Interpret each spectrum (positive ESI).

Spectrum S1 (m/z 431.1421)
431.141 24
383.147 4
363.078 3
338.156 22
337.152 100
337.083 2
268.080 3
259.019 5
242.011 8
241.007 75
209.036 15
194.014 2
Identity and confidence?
Tentative composition C20H28N2NaO3S2+. RT 5.7 min.

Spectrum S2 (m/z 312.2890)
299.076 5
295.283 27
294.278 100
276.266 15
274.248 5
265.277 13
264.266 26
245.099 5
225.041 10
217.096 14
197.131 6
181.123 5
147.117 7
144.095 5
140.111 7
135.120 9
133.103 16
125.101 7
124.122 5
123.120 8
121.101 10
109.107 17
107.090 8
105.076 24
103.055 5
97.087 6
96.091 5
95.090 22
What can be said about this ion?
The ion is C19H38NO2+. RT 5.7 min.

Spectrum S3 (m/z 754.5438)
637.429 4
525.346 9
524.343 34
469.330 3
468.325 18
467.322 62
439.327 3
370.258 3
369.256 22
368.254 100
367.270 2
341.263 9
340.258 40 C13H34N5O5+
270.181 5
256.174 5
255.171 39
231.208 2
213.160 3
184.138 4
118.127 3
What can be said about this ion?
[M+H]+ of C38H71N7O8; a weak lead is Hypocrin NPDG C, CCCCCCCC(=O)NC(C)(C)C(=O)NCC(=O)NC(CC(C)C)C(=O)NC(C)(C)C(=O)NCC(=O)NC(C(=O)NC(CO)CC(C)C)C(C)CC or something close to it. RT 6.0 min.

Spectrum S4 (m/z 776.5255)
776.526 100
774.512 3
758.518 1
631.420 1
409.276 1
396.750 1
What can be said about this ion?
Tentative composition C38H71N7NaO8+. Another ion of the same compound would help confirm this. RT 6.1 min.

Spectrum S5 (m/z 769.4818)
769.482 24 precursor
752.462 3
652.370 5 C30H50N7O9+
525.311 5
524.307 14
496.314 3
456.247 3
411.223 6
396.269 5
395.265 21
393.216 3
375.226 3
367.270 9
358.199 3
357.210 5
283.184 16
282.181 100
258.109 4
254.185 3
246.180 3
229.156 5 C11H21N2O3+
228.171 5 C11H22N3O2+
199.145 5 C10H19N2O2+
198.133 7
197.130 41 C10H17N2O2+
184.075 9
171.151 4
169.136 22 C9H17N2O+
Annotation?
Tentative composition C36H65N8O10+. RT 6.7 min.

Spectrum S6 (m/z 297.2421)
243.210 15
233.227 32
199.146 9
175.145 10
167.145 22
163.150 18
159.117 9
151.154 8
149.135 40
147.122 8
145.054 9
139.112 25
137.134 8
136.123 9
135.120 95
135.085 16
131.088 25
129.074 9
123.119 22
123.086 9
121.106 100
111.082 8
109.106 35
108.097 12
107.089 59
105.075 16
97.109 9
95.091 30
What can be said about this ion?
Tentative composition C18H33O3+. This scan alone may not settle the call. Much of the strong signal is not assigned to this ion. RT 6.8 min.

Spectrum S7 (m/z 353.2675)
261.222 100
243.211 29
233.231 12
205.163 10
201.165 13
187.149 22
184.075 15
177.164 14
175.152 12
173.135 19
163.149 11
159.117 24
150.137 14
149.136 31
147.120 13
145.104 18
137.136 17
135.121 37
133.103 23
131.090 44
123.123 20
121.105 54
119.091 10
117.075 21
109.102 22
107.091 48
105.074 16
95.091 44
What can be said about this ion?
The ion is C21H37O4+. This scan alone may not settle the call. Much of the strong signal is not assigned to this ion. RT 6.8 min.

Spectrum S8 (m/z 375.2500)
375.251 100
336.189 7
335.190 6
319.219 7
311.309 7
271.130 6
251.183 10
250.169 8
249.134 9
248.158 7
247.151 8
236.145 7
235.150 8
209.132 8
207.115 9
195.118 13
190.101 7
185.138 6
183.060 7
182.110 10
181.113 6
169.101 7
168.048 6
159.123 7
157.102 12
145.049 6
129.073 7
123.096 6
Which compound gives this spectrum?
Tentative composition C21H36NaO4+. Another ion of the same compound would help confirm this. RT 6.9 min.

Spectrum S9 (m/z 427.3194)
425.487 37
363.264 23
267.175 31 C19H23O+
265.157 28
247.146 29
223.148 23 C17H19+
221.133 39 C17H17+
215.146 41
211.148 35 C16H19+
209.135 28 C16H17+
205.118 28
199.149 28 C15H19+
197.134 41 C15H17+
195.120 24
191.107 23 C12H15O2+
185.134 25 C14H17+
184.123 29
183.119 51 C14H15+
175.113 24 C12H15O+
173.097 100 C12H13O+
171.119 22
169.102 22 C13H13+
157.102 34 C12H13+
147.119 26 C11H15+
143.088 34
133.107 26
121.104 31
119.089 27
Annotation?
Tentative composition C28H43O3+. Class: Steroids and steroid derivatives. RT 7.1 min.

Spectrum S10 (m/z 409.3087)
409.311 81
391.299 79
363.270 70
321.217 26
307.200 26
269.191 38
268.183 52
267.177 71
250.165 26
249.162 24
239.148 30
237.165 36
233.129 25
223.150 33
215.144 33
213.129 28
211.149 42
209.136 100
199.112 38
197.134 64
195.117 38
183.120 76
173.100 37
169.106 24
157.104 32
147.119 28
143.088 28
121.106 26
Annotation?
Tentative composition C28H41O2+. RT 7.1 min.

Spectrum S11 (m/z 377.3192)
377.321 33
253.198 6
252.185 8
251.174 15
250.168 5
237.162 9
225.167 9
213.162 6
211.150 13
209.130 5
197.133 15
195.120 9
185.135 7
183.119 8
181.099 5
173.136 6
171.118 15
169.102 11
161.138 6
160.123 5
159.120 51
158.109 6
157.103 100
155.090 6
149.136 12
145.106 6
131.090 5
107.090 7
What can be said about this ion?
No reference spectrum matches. No confident formula. Small ions: 171.118 C13H15+, 169.102 C13H13+, 157.103 C12H13+. RT 7.2 min.

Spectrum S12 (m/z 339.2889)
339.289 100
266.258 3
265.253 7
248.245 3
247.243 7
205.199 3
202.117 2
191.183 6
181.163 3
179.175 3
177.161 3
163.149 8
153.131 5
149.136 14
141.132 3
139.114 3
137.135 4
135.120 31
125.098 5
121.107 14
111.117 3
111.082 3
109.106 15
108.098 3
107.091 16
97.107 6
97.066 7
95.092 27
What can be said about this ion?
The ion is C21H39O3+. RT 7.4 min.

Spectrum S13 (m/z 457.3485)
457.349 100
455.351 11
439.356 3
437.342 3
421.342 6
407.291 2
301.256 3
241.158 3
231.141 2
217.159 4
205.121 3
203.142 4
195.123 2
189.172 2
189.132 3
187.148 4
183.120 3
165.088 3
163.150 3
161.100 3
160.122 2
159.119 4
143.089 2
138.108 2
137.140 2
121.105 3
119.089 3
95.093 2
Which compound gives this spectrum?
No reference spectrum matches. No confident formula. Small ions: 163.150 C12H19+, 159.119 C12H15+. RT 7.4 min.

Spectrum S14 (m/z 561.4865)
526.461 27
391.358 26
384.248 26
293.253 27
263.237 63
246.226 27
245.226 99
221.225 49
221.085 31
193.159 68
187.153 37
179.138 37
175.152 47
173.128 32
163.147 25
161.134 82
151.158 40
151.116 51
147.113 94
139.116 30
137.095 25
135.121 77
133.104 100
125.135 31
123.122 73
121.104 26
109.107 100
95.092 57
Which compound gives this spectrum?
The ion is C36H65O4+. Much of the strong signal is not assigned to this ion. RT 7.4 min.

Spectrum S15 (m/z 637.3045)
637.307 17 precursor
583.248 8
582.244 35
581.242 100 C29H43O8P2+ loss of C4H8
527.185 2
526.185 15
525.180 58 C25H35O8P2+
470.126 3
469.114 13
413.057 2
394.090 15
393.087 65 C15H23O8P2+
355.041 2
338.030 5
337.023 64
295.108 3
283.108 3
239.046 12
227.047 3
189.160 2
161.134 2
148.125 4
147.120 16
141.071 3
Annotation?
Tentative composition C33H51O8P2+. RT 7.6 min.
Ranked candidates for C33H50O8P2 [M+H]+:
  CC(C)(C)c1ccc(OP2(=O)OCC3(CO2)COP(=O)(Oc2ccc(C(C)(C)C)cc2C(C)(C)C)OC3)c(C(C)(C)C)c1, p=47%
  none of these, p=53%

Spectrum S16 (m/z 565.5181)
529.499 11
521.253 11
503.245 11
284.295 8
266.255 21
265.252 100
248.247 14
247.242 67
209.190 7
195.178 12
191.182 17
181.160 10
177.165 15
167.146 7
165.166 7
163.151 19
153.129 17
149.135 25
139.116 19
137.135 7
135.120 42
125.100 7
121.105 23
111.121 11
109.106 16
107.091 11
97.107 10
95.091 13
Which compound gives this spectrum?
The ion is C36H69O4+. This scan alone may not settle the call. RT 7.8 min.

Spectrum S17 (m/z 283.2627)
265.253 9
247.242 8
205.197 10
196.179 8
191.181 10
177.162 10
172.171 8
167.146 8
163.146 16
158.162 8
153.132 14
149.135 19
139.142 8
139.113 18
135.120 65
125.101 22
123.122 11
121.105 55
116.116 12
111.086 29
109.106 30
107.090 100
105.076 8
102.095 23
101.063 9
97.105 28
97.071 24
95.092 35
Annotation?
Tentative composition C18H35O2+. This scan alone may not settle the call. Much of the strong signal is not assigned to this ion. RT 7.8 min.

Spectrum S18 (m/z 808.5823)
808.585 20 precursor
806.571 14
750.512 6
749.510 18
748.499 9
747.492 13
627.525 2
626.517 13
625.517 31
624.504 15
623.502 27 C34H72O7P+
604.537 7
603.535 14 C39H71O4+
602.525 5
601.519 11
525.354 2
467.254 6
465.326 2
465.238 2
265.251 4
257.109 2
184.075 29 C5H15NO4P+
164.994 6 C4H6O5P+
146.985 100 C4H4O4P+
Annotation?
A weak lead: PC 38:5, C46H82NO8P, [M+H]+. This scan alone may not settle the call. RT 7.8 min.

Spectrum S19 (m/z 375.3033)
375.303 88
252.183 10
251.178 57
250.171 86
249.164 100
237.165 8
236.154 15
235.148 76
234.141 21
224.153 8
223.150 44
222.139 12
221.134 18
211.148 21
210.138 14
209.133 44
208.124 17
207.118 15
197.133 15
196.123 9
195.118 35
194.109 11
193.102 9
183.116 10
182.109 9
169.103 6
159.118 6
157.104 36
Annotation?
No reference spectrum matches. No confident formula. Small ions: 169.103 C13H13+, 159.118 C12H15+. RT 8.0 min.

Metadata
Species: Trachymyrmex septentrionalis fungus garden with Trichoderma
MS platform: impact
Treatment: Trichoderma sp. JKS1884
Extract: dichloromethane-methanol 2:1
Material: fungus garden
Project: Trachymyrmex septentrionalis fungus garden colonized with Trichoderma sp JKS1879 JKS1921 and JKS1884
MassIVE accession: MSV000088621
